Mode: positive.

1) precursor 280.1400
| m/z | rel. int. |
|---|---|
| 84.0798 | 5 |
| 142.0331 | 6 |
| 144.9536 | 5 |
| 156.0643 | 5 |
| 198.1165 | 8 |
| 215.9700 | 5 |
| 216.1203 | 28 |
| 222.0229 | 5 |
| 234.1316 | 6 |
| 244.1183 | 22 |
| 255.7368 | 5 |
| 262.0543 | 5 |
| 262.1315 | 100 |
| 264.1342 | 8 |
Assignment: Tentative composition C11H22NO7+. This scan alone may not settle the call. Elutes at 0.5 min.

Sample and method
Sample origin: Homo sapiens
MS platform: maXis 4G
Preparation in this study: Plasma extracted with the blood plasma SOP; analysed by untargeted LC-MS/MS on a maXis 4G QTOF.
Clinical group: healthy
Material: blood plasma
Title: Nobel twin study blood plasma
Repository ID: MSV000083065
